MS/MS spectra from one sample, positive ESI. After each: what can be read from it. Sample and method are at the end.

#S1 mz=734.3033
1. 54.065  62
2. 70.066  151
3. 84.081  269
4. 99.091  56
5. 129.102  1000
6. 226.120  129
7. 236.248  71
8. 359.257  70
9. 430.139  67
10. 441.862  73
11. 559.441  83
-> Ion C29H48N7O13S+, likely [M+H]+ of C29H47N7O13S; structure open. Class: Polypeptides. tR 82 s.
Annotated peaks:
70.066: C4H8N+
84.081: C5H10N+
99.091: C5H11N2+
129.102: C6H13N2O+
226.120: C10H16N3O3+
Candidates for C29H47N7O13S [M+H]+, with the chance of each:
CSCCC(NC(=O)C(CC(=O)O)NC(=O)C1CCCN1C(=O)C(CCC(=O)O)NC(=O)C(CCCCN)NC(=O)C(N)CC(=O)O)C(=O)O (in silico), p=0.10
CSCCC(NC(=O)C(CC(=O)O)NC(=O)C1CCCN1C(=O)C(CCC(=O)O)NC(=O)C(CC(=O)O)NC(=O)C(N)CCCCN)C(=O)O (in silico), p=0.04
something else, p=0.86

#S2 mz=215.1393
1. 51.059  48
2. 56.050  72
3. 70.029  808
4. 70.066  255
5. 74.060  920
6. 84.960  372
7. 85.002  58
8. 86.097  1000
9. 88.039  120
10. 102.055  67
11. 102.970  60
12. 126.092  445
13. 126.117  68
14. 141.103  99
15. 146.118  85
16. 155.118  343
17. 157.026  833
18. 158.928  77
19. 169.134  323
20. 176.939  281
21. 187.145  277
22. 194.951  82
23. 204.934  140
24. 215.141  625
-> Losses from the precursor: CO to 187.145, CH2O2 to 169.134, C2H4O2 to 155.118, C5H7NO3 to 86.097. By mass alone: 169.134 C9H17N2O+, 155.118 C8H15N2O+, 146.118 C7H16NO2+, 141.103 C7H13N2O+, 126.092 C7H12NO+, 102.055 C4H8NO2+, 88.039 C3H6NO2+, 86.097 C5H12N+, 74.060 C3H8NO+, 70.066 C4H8N+, 70.029 C3H4NO+, 56.050 C3H6N+. tR 103 s.

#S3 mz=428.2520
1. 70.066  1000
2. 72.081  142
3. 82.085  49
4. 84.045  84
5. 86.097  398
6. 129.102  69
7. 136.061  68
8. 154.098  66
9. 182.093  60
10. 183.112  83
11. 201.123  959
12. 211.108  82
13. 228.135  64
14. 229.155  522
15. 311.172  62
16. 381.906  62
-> Best ion formula, uncertain: C19H34N5O6+. This ion alone may not settle the call. tR 95 s.
Annotated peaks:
70.066: C4H8N+
72.081: C4H10N+
84.045: C4H6NO+
86.097: C5H12N+
129.102: C6H13N2O+
154.098: C7H12N3O+
182.093: C8H12N3O2+
183.112: C9H15N2O2+
201.123: C9H17N2O3+
211.108: C10H15N2O3+
228.135: C10H18N3O3+
229.155: C11H21N2O3+
311.172: C14H23N4O4+

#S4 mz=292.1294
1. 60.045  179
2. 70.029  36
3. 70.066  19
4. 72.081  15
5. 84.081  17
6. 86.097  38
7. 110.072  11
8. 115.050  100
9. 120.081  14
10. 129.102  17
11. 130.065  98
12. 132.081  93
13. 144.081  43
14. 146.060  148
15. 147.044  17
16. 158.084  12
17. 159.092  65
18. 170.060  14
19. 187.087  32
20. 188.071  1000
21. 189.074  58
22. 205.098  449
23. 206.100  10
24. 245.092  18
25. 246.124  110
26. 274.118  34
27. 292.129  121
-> [M+H]+ of C14H17N3O4; probably NC(CO)C(=O)NC(Cc1c[nH]c2ccccc12)C(=O)O or a near isomer. Class: Carboxylic acids and derivatives. tR 84 s.
Annotated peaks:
60.045: C2H6NO+
115.050: C4H7N2O2+
130.065: C9H8N+
132.081: C9H10N+
144.081: C10H10N+
146.060: C9H8NO+
159.092: C10H11N2+
188.071: C11H10NO2+
205.098: C11H13N2O2+ (C3H5NO2 lost)
246.124: C13H16N3O2+ (CH2O2 lost)
292.129: C14H18N3O4+ precursor
Candidates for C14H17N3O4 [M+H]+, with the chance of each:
NC(CO)C(=O)NC(Cc1c[nH]c2ccccc12)C(=O)O, p=0.74
something else, p=0.26

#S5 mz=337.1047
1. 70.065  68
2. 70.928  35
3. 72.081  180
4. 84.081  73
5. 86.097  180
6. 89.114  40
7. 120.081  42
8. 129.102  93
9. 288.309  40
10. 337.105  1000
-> Best ion formula, uncertain: C15H18N3O4S+. The selected precursor is its M+1 isotope peak. tR 105 s.

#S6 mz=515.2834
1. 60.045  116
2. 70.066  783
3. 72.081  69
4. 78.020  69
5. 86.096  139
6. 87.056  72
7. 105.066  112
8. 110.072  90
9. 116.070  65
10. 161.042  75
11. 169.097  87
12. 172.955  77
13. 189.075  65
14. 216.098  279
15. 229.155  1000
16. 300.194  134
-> By mass alone: 169.097 C8H13N2O2+, 116.070 C5H10NO2+, 105.066 C3H9N2O2+, 87.056 C3H7N2O+, 86.096 C5H12N+, 72.081 C4H10N+, 70.066 C4H8N+, 60.045 C2H6NO+. tR 112 s.

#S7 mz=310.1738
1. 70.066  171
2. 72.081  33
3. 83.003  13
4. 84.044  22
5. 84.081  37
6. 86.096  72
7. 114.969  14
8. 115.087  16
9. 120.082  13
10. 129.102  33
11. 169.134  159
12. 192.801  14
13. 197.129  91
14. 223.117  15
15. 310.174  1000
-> Ion C13H25N3NaO4+, likely [M+Na]+ of C13H25N3O4; structure open. A better scan would help confirm this. tR 79 s.
Annotated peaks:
70.066: C4H8N+
72.081: C4H10N+
84.044: C4H6NO+
84.081: C5H10N+
86.096: C5H12N+
115.087: C5H11N2O+
120.082: C8H10N+
129.102: C6H13N2O+
169.134: C9H17N2O+
197.129: C10H17N2O2+
310.174: C13H25N3NaO4+ precursor

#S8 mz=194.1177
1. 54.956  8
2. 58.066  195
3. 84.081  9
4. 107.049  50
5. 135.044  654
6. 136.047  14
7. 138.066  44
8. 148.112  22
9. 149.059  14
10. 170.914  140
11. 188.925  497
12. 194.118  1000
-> [M]+ of C11H16NO2; a weak lead is (4-carboxyphenyl)methyl-trimethylazanium, C[N+](C)(C)Cc1ccc(C(=O)O)cc1 or something close to it. Class: Benzene and substituted derivatives. tR 98 s.
Annotated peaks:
58.066: C3H8N+
107.049: C7H7O+ (C4H9NO lost)
135.044: C8H7O2+ (C3H9N lost)
194.118: C11H16NO2+ precursor
Candidates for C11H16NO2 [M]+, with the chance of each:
(4-carboxyphenyl)methyl-trimethylazanium, C[N+](C)(C)Cc1ccc(C(=O)O)cc1, p=0.43
(3-carboxyphenyl)methyl-trimethylazanium, C[N+](C)(C)Cc1cccc(C(=O)O)c1, p=0.03
something else, p=0.54

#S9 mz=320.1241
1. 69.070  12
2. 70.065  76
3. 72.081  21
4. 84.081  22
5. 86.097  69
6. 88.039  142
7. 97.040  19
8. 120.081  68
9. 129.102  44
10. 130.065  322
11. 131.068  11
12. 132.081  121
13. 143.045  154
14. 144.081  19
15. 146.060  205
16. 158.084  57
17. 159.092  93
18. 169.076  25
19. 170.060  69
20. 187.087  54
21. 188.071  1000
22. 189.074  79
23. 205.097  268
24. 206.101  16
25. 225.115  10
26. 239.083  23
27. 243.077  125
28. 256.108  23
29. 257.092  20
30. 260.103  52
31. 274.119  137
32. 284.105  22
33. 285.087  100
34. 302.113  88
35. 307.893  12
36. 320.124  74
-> [M+H]+ of C15H17N3O5; probably aspartyltryptophan, NC(CC(=O)O)C(=O)NC(Cc1c[nH]c2ccccc12)C(=O)O or a near isomer. Class: Carboxylic acids and derivatives. tR 108 s.
Annotated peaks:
70.065: C4H8N+
86.097: C5H12N+
88.039: C3H6NO2+
120.081: C8H10N+
129.102: C6H13N2O+
130.065: C9H8N+
132.081: C9H10N+
143.045: C5H7N2O3+
146.060: C9H8NO+
159.092: C10H11N2+
170.060: C11H8NO+
187.087: C11H11N2O+
188.071: C11H10NO2+
205.097: C11H13N2O2+
243.077: C13H11N2O3+ (C2H7NO2 lost)
260.103: C13H14N3O3+ (C2H4O2 lost)
274.119: C14H16N3O3+ (CH2O2 lost)
285.087: C15H13N2O4+ (H2O + NH3 lost)
302.113: C15H16N3O4+ (H2O lost)
320.124: C15H18N3O5+ precursor
Candidates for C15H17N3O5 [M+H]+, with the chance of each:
aspartyltryptophan, NC(CC(=O)O)C(=O)NC(Cc1c[nH]c2ccccc12)C(=O)O, p=0.72
NC(CC(=O)NC(Cc1c[nH]c2ccccc12)C(=O)O)C(=O)O, p=0.03
something else, p=0.25

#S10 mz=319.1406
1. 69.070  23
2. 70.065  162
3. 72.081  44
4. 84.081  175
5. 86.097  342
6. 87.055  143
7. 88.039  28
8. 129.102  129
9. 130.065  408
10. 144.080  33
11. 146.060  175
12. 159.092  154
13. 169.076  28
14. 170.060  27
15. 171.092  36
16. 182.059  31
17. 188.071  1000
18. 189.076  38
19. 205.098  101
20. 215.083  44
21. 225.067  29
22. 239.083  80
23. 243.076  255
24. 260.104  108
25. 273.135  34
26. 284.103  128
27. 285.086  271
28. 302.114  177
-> [M+H]+ of C15H18N4O4; probably Asn-Trp, NC(=O)CC(N)C(=O)NC(Cc1c[nH]c2ccccc12)C(=O)O or a near isomer. Class: Carboxylic acids and derivatives. tR 90 s.
Annotated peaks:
70.065: C4H8N+
72.081: C4H10N+
84.081: C5H10N+
86.097: C5H12N+
87.055: C3H7N2O+
129.102: C6H13N2O+
130.065: C9H8N+
146.060: C9H8NO+
159.092: C10H11N2+
188.071: C11H10NO2+
205.098: C11H13N2O2+
243.076: C13H11N2O3+ (C2H8N2O lost)
260.104: C13H14N3O3+ (C2H5NO lost)
284.103: C15H14N3O3+ (H2O + NH3 lost)
302.114: C15H16N3O4+ (NH3 lost)
Candidates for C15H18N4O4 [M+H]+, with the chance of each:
Asn-Trp, NC(=O)CC(N)C(=O)NC(Cc1c[nH]c2ccccc12)C(=O)O, p=0.74
something else, p=0.26

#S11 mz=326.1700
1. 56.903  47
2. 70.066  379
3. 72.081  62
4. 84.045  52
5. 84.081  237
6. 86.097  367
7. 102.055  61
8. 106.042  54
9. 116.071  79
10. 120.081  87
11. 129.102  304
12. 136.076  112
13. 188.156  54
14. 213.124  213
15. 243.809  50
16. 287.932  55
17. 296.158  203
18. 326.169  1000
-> Best ion formula, uncertain: C13H25N3NaO5+. This ion alone may not settle the call. tR 91 s.
Annotated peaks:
70.066: C4H8N+
72.081: C4H10N+
84.045: C4H6NO+
84.081: C5H10N+
86.097: C5H12N+
102.055: C4H8NO2+
106.042: C7H6O+•
116.071: C5H10NO2+
120.081: C8H10N+
129.102: C6H13N2O+
136.076: C8H10NO+
213.124: C10H17N2O3+
296.158: C12H23N3NaO4+ (CH2O lost)
326.169: C13H25N3NaO5+ precursor

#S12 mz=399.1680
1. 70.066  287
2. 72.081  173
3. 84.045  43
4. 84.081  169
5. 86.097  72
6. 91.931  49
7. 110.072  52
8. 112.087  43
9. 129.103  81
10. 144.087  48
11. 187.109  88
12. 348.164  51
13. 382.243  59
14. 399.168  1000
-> By mass alone: 129.103 C6H13N2O+, 112.087 C5H10N3+, 110.072 C5H8N3+, 86.097 C5H12N+, 84.081 C5H10N+, 84.045 C4H6NO+, 72.081 C4H10N+, 70.066 C4H8N+. tR 82 s.

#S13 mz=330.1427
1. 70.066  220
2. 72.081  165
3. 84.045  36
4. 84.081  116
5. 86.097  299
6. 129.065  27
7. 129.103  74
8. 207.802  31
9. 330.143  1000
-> By mass alone: 129.103 C6H13N2O+, 129.065 C5H9N2O2+, 86.097 C5H12N+, 84.081 C5H10N+, 84.045 C4H6NO+, 72.081 C4H10N+, 70.066 C4H8N+. Candidate ion formulas, none certain: C10H25N3O7P+ (score 0.48, explains 93%). tR 93 s.

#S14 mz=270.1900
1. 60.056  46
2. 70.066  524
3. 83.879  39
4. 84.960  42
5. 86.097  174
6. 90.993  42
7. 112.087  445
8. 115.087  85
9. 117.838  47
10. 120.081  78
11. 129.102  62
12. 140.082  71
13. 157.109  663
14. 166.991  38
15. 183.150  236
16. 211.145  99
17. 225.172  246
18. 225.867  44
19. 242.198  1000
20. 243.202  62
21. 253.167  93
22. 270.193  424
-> Best ion formula, uncertain: C12H24N5O2+. tR 101 s.
Annotated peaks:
70.066: C4H8N+
86.097: C5H12N+
112.087: C5H10N3+
115.087: C5H11N2O+
120.081: C8H10N+
129.102: C6H13N2O+
140.082: C6H10N3O+
157.109: C6H13N4O+
183.150: C10H19N2O+ (C2H5N3O lost)
211.145: C11H19N2O2+ (CH5N3 lost)
225.172: C11H21N4O+ (CH3NO lost)
242.198: C11H24N5O+ (CO lost)
253.167: C12H21N4O2+ (NH3 lost)
270.193: C12H24N5O2+ precursor

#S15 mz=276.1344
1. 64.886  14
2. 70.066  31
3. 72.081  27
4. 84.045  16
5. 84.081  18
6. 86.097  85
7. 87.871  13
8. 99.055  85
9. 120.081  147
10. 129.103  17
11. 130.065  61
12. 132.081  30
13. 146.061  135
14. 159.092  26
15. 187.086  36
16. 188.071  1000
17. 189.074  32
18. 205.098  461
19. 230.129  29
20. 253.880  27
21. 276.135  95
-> [M+H]+ of C14H17N3O3; probably Alanyl-tryptophan, CC(N)C(=O)NC(Cc1c[nH]c2ccccc12)C(=O)O or a near isomer. Class: Carboxylic acids and derivatives. tR 95 s.
Annotated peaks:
86.097: C5H12N+
99.055: C4H7N2O+
120.081: C8H10N+
130.065: C9H8N+
146.061: C9H8NO+
188.071: C11H10NO2+ (C3H8N2O lost)
205.098: C11H13N2O2+ (C3H5NO lost)
276.135: C14H18N3O3+ precursor
Candidates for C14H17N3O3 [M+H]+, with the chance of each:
Alanyl-tryptophan, CC(N)C(=O)NC(Cc1c[nH]c2ccccc12)C(=O)O, p=0.73
something else, p=0.27

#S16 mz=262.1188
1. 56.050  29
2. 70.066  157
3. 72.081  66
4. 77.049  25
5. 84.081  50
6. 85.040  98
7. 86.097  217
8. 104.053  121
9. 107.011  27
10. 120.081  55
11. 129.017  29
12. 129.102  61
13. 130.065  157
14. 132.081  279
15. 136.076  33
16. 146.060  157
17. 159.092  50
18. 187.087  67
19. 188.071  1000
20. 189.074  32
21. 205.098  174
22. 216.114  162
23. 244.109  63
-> [M+H]+ of C13H15N3O3; probably Glycyl-tryptophan, NCC(=O)NC(Cc1c[nH]c2ccccc12)C(=O)O or a near isomer. Class: Carboxylic acids and derivatives. tR 92 s.
Annotated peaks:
70.066: C4H8N+
72.081: C4H10N+
84.081: C5H10N+
85.040: C3H5N2O+
86.097: C5H12N+
120.081: C8H10N+
130.065: C9H8N+
132.081: C9H10N+
146.060: C9H8NO+
159.092: C10H11N2+
187.087: C11H11N2O+ (C2H5NO2 lost)
188.071: C11H10NO2+ (C2H6N2O lost)
205.098: C11H13N2O2+ (C2H3NO lost)
216.114: C12H14N3O+ (CH2O2 lost)
244.109: C13H14N3O2+ (H2O lost)
Candidates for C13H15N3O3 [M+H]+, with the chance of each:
Glycyl-tryptophan, NCC(=O)NC(Cc1c[nH]c2ccccc12)C(=O)O, p=0.73
something else, p=0.27

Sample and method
Organism or sample type: Mus musculus
Mass spectrometer: Q Exactive
Run details: material: stomach; method: reverse phase C18, positive ESI, Q Exactive; extract: methanol-water (1:1)
Study: ABX 3D Mouse Plates 1-16
Keywords: 3DMouse
